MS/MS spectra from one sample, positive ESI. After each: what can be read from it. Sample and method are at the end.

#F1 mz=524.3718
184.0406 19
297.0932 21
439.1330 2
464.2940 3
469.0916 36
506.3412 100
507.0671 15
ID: Best ion formula, uncertain: C26H55NO7P+. tR 547 s.

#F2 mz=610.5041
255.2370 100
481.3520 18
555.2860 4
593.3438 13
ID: Best ion formula, uncertain: C36H68NO6+. A better scan would help confirm this. Much of the strong signal is not assigned to this ion. tR 1027 s.

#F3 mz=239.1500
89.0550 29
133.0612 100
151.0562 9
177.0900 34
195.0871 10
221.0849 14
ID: Ion formula C10H23O6+; adduct and structure open. A better scan would help confirm this. Much of the strong signal is not assigned to this ion. tR 146 s.

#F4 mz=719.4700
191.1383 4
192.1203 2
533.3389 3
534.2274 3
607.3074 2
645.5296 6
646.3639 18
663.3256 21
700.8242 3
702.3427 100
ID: Best ion formula, uncertain: C36H72KO11+. This ion alone may not settle the call. Much of the strong signal is not assigned to this ion. tR 639 s.

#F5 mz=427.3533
143.0843 34
144.0529 81
161.0844 4
395.3065 60 [C23H41NO4+•]
409.3589 6
410.3337 100
411.0227 2
ID: Likely formula C24H46N2O4 ([M+H]+, ion C24H47N2O4+). Likely class: Carboxylic acids and derivatives. A better scan would help confirm this. tR 598 s.
Structure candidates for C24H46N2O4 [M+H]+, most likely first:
  0.21 CCCCCCCCCCCCCCCCCC(=O)NC(CCC(N)=O)C(=O)OC (in silico)
  0.79 not listed

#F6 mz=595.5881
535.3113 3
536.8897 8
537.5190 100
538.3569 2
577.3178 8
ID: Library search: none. Ranked ion formulas (unconfirmed): C41H75N2+ 0.11. tR 1279 s.

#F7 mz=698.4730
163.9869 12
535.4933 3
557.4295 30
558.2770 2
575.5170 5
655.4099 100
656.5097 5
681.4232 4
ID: Best ion formula, uncertain: C36H70NNaO8P+. A better scan would help confirm this. Much of the strong signal is not assigned to this ion. tR 1081 s.

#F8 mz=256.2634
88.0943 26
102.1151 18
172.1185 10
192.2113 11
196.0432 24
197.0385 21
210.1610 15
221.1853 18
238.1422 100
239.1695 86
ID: Best ion formula, uncertain: C16H34NO+. tR 650 s.

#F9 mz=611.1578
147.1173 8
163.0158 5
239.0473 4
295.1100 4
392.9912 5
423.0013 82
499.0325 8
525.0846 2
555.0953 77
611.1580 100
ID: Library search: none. Ranked ion formulas (unconfirmed): C25H32NaO16+ 0.36; C20H36O19P+ 0.17. Precursor loses C4H8 to 555.0953. Fragments with one fitting formula: 147.1173 C11H15+. tR 247 s.

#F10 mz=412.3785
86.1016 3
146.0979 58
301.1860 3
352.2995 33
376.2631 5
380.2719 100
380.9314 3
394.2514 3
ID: Best ion formula, uncertain: C25H50NO3+. Much of the strong signal is not assigned to this ion. tR 833 s.

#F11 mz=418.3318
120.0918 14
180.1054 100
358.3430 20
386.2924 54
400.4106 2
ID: Ion formula C26H44NO3+; adduct and structure open. A better scan would help confirm this. Much of the strong signal is not assigned to this ion. tR 667 s.

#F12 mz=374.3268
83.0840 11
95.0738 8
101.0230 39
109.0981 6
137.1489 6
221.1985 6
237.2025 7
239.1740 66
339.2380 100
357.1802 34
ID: Best ion formula, uncertain: C21H44NO4+. A better scan would help confirm this. Much of the strong signal is not assigned to this ion. tR 741 s.

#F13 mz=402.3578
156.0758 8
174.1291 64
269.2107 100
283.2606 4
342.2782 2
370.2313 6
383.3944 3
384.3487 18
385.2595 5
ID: Ion formula C23H48NO4+; adduct and structure open. A better scan would help confirm this. tR 613 s.

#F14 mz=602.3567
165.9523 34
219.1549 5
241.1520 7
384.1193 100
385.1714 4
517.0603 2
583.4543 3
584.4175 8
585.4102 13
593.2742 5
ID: Ion formula C34H49N3NaO5+; adduct and structure open. A better scan would help confirm this. tR 553 s.

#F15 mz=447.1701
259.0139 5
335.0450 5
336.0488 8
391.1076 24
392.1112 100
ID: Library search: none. Ranked ion formulas (unconfirmed): C20H31O9S+ 0.14. Precursor loses C4H8 to 391.1076. tR 260 s.

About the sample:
Instrument: LTQ Velos ETD
Preparation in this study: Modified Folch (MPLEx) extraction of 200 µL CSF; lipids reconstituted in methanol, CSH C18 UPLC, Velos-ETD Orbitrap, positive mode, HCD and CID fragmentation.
Method: lipidomics LC-MS/MS positive mode
Run type: pooled QC
Project: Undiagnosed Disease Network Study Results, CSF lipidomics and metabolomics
